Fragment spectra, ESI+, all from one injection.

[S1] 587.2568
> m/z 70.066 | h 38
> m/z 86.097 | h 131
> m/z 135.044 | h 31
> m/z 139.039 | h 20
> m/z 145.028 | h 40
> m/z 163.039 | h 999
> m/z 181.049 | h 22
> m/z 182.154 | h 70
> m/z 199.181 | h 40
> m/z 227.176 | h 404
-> By mass alone: 86.097 C5H12N+. Formula candidates: C25H39N4O12+ (score 0.47, explains 92%). Eluted at 6.3 min.

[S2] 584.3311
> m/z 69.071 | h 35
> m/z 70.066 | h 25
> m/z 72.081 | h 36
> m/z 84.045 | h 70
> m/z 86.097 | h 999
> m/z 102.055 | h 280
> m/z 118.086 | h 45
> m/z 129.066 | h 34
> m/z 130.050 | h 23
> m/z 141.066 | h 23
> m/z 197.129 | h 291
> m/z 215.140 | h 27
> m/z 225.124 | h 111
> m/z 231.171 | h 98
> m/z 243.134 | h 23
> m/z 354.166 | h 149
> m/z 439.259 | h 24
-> Ion C27H46N5O9+, likely [M+H]+ of C27H45N5O9; structure open. Confidence 0.85. Eluted at 6.5 min.
Ranked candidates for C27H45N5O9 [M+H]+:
CCC(C)C(NC(=O)C1CCC(=O)N1)C(=O)NC(CCC(=O)O)C(=O)NC(C(=O)NC(C(=O)O)C(C)C)C(C)CC (in silico), p=0.15
none of these, p=0.85

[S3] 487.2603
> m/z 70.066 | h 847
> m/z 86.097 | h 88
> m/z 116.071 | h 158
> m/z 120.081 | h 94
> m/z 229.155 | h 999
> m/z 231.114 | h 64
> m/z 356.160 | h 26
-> By mass alone: 120.081 C8H10N+, 116.071 C5H10NO2+, 86.097 C5H12N+, 70.066 C4H8N+. Possible markers: 70.066 (proline immonium). Formula candidates: C30H35N2O4+ (score 0.35, explains 80%). Eluted at 6.8 min.

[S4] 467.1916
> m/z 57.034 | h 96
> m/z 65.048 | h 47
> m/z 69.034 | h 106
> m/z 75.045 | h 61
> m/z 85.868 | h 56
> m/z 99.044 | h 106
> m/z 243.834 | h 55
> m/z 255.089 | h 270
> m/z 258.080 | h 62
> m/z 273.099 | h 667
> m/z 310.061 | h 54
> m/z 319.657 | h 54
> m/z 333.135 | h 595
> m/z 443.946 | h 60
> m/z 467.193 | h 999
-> By mass alone: 99.044 C5H7O2+, 69.034 C4H5O+. Eluted at 7.2 min.

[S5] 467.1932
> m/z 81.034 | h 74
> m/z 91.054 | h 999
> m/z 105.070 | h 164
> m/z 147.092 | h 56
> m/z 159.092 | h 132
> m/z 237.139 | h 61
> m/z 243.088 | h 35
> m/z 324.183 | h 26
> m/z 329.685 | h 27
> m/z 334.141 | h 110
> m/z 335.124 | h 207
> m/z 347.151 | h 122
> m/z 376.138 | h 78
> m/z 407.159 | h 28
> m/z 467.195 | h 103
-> Ion C24H27N4O6+, likely [M+H]+ of C24H26N4O6; structure open. Likely class: Pteridines and derivatives. Confidence 0.86. Eluted at 7.7 min.
Ranked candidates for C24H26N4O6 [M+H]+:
Cc1cc2nc3c(=O)n(Cc4ccccc4)c(=O)nc-3n(CC(O)C(O)C(O)CO)c2cc1C, p=0.30
none of these, p=0.70

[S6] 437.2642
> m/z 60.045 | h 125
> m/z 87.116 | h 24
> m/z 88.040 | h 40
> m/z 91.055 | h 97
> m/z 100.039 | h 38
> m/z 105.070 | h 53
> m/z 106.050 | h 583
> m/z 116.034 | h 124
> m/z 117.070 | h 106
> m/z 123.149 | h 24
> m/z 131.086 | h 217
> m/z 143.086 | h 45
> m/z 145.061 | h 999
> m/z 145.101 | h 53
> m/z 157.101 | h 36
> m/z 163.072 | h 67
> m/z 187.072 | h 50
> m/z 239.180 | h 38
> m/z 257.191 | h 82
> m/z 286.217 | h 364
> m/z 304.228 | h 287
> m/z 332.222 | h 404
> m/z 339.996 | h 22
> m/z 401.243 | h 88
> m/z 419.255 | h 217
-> Assigned ions: 332.222 C20H30NO3+, 286.217 C19H28NO+, 145.061 C5H9N2O3+, 106.050 C3H8NO3+. Ion C23H37N2O6+, likely [M+H]+ of C23H36N2O6; structure open. Likely class: Carboxylic acids and derivatives. Confidence 0.82. Eluted at 10.2 min.
Ranked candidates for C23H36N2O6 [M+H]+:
O=C(CC(O)CCCCCCCCCc1ccccc1)NCC(=O)NC(CO)C(=O)O (in silico), p=0.11
O=C(CCC(O)CCCCCCCCc1ccccc1)NCC(=O)NC(CO)C(=O)O (in silico), p=0.03
none of these, p=0.86

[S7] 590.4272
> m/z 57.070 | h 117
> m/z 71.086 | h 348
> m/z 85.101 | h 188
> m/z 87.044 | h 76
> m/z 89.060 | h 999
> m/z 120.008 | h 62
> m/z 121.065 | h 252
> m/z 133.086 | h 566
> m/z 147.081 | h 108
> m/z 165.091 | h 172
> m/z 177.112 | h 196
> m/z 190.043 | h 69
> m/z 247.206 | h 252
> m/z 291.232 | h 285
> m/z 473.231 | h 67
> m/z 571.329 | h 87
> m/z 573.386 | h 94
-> Tentatively CCCCCCCCCc1ccc(OCCOCCOCCOCCOCCOCCOCCOCCO)cc1 or a related isomer (C31H56O9, [M+NH4]+). Likely class: Phenol ethers. Confidence 0.53. Eluted at 11.4 min.
Ranked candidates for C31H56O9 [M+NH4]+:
CCCCCCCCCc1ccc(OCCOCCOCCOCCOCCOCCOCCOCCO)cc1, p=0.42
CCCCCCC(C)(C)c1ccc(OCCOCCOCCOCCOCCOCCOCCOCCO)cc1, p=0.07
CCC(C)CCC(CC)c1ccc(OCCOCCOCCOCCOCCOCCOCCOCCO)cc1, p=0.03
none of these, p=0.48

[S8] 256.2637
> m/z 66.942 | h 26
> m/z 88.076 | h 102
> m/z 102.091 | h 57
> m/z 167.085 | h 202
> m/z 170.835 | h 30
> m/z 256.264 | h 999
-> Ion C16H34NO+, likely [M+H]+ of C16H33NO; structure open. Eluted at 11.8 min.

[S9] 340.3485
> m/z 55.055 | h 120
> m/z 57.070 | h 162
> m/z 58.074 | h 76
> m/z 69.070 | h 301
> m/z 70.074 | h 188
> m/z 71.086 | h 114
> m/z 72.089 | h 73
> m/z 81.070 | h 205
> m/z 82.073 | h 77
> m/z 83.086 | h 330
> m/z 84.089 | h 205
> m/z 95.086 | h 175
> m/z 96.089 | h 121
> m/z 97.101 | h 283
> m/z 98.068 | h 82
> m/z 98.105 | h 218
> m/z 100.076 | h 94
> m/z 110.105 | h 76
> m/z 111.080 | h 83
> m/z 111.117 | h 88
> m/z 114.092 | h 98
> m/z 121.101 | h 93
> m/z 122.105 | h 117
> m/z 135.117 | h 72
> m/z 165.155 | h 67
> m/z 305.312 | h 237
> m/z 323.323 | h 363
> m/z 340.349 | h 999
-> Mass differences fit NH3 to 323.323, H2O + NH3 to 305.312. By mass alone: 114.092 C6H12NO+, 97.101 C7H13+, 95.086 C7H11+, 83.086 C6H11+, 81.070 C6H9+, 71.086 C5H11+, 69.070 C5H9+, 57.070 C4H9+. Eluted at 12.8 min.

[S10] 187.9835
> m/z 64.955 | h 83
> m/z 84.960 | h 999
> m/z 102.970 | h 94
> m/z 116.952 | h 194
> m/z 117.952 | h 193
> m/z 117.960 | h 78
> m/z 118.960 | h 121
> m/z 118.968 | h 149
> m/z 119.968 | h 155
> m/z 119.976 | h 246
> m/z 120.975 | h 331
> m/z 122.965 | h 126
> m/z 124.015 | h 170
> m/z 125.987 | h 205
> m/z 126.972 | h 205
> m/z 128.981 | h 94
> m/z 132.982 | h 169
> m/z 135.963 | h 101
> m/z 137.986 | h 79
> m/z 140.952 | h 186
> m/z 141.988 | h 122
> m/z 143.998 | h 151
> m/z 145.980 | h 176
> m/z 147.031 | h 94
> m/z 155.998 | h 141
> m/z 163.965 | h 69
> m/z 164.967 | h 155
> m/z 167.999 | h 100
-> Likely inorganic or metal-containing ion. Confidence 0.80. Eluted at 14.1 min.

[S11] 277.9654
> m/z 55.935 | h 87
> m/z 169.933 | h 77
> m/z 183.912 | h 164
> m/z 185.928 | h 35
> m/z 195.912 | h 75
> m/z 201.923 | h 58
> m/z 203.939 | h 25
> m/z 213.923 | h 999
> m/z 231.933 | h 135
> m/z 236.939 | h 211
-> Likely inorganic or metal-containing ion. Confidence 0.80. Eluted at 15.0 min.

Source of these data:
Source: Bacteroides thetaiotaomicron
Instrument: Q Exactive
Medium: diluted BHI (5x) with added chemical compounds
Setting: anaerobic culture
Method: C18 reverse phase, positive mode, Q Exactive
Time: 120 h
Extract: methanol-water (4:1)
Dataset: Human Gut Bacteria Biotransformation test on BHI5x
